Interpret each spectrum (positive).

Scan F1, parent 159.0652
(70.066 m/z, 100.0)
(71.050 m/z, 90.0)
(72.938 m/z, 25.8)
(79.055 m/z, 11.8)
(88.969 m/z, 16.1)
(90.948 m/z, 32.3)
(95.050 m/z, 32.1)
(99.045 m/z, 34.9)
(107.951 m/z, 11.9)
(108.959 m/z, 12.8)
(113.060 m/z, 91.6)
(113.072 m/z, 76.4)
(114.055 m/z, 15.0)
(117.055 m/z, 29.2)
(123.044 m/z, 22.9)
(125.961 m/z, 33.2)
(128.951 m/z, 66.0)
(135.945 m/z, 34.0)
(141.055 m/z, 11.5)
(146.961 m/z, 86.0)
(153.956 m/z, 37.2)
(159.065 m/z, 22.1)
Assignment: Losses from the precursor: C2H2O to 117.055, CH2O2 to 113.060, C2H4O2 to 99.045, CH2O2 + H2O to 95.050. Small ions: 141.055 C7H9O3+, 117.055 C5H9O3+, 114.055 C5H8NO2+, 99.045 C5H7O2+, 95.050 C6H7O+. Elutes at 6.0 min.

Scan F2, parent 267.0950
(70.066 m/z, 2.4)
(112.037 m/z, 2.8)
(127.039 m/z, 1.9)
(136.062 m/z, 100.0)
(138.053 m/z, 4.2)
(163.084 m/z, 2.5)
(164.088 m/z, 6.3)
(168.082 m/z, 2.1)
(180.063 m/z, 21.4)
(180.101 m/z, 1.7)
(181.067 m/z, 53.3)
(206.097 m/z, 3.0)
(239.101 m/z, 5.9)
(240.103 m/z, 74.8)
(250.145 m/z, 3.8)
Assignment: Composition C10H16N2NaO5+; not identified further. Another ion of the same compound would help confirm this. Some main peaks are unassigned, so the spectrum may be mixed. Elutes at 6.0 min.

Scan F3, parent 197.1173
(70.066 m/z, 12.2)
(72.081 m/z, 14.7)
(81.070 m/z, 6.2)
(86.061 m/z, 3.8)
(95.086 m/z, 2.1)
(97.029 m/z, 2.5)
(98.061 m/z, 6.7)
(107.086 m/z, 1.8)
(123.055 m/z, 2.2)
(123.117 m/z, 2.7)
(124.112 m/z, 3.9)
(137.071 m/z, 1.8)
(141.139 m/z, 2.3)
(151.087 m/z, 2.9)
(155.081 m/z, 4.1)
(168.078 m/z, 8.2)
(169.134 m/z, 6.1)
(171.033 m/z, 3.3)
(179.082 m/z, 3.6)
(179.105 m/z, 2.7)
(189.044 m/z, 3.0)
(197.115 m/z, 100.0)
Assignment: Losses from the precursor: C2H2O3 to 123.117. Small ions: 151.087 C8H11N2O+, 137.071 C7H9N2O+, 124.112 C8H14N+, 123.117 C9H15+, 123.055 C6H7N2O+, 97.029 C5H5O2+, 95.086 C7H11+, 81.070 C6H9+. Elutes at 6.0 min.

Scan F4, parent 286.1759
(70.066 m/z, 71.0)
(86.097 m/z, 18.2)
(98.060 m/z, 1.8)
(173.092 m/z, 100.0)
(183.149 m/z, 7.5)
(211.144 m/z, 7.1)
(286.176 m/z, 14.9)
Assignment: [M+H]+ of C13H23N3O4; a weak lead is Ile-Pro-Gly, CCC(C)C(N)C(=O)N1CCCC1C(=O)NCC(=O)O or something close to it. Class: Carboxylic acids and derivatives. (p = 0.51). Elutes at 6.0 min.
Candidates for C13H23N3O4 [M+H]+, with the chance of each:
Leu-Pro-Gly, CC(C)CC(N)C(=O)N1CCCC1C(=O)NCC(=O)O (30%)
Ile-Pro-Gly, CCC(C)C(N)C(=O)N1CCCC1C(=O)NCC(=O)O (10%)
other (60%)

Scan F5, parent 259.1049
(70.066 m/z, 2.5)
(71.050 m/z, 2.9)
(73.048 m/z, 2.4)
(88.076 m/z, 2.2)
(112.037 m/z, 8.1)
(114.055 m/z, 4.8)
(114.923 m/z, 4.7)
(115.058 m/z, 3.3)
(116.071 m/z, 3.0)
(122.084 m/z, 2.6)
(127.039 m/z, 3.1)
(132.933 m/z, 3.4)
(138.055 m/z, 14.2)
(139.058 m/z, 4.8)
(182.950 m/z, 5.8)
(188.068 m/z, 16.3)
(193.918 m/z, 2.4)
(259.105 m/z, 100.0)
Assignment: Tentative composition C12H16N2NaO3+. (p = 0.61). Elutes at 6.0 min.
Candidates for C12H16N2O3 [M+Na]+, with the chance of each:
Ala-phe, CC(N)C(=O)NC(Cc1ccccc1)C(=O)O (13%)
CC(C(=NO)c1ccccc1)N1CCC(O)O1 (4%)
other (83%)

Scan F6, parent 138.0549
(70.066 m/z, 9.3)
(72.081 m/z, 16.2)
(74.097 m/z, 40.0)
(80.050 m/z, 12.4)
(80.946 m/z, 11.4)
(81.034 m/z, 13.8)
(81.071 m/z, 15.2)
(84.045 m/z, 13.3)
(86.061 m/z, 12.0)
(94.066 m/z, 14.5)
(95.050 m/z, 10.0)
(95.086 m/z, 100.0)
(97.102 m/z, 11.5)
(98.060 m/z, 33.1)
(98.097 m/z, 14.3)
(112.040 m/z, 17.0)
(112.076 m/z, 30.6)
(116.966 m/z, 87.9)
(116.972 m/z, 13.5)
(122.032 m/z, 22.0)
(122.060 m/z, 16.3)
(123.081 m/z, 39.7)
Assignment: Losses from the precursor: HNCO to 95.050, CO2 to 94.066. Tentative composition C7H8NO2+. Some main peaks are unassigned, so the spectrum may be mixed. Elutes at 6.0 min.

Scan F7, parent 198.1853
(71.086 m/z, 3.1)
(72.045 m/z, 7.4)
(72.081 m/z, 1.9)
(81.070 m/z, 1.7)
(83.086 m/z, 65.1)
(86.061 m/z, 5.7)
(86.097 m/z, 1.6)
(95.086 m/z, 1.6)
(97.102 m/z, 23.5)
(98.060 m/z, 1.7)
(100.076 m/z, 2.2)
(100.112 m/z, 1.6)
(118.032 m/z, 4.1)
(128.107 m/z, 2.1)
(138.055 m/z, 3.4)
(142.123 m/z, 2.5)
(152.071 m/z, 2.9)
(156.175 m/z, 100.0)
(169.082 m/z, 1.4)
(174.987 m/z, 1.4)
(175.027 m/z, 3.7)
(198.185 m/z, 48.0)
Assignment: Losses from the precursor: C2H2O to 156.175. C12H24NO+; most likely C12H23NO as [M+H]+. No structure assigned. (p = 0.86). Elutes at 6.0 min.

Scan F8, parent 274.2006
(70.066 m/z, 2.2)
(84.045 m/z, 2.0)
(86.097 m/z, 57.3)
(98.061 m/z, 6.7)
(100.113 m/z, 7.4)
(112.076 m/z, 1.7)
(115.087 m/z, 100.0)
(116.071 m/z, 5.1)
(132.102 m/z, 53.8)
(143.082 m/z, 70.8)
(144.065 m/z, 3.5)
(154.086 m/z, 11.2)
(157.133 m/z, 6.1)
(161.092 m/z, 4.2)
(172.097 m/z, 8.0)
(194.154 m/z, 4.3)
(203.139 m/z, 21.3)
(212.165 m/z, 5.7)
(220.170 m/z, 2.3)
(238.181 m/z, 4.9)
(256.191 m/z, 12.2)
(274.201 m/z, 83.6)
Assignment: Losses from the precursor: H2O to 256.191. Small ions: 172.097 C8H14NO3+, 132.102 C6H14NO2+, 116.071 C5H10NO2+, 100.113 C6H14N+, 98.061 C5H8NO+, 86.097 C5H12N+. Elutes at 6.1 min.

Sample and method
Source: Streptomyces scabies
Instrument: Q Exactive
Study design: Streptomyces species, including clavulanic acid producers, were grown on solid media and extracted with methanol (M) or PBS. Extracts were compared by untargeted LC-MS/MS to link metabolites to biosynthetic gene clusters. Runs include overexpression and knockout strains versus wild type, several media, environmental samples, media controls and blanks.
Sample: medium: OBA; genotype: knockout; extract: methanol
Project: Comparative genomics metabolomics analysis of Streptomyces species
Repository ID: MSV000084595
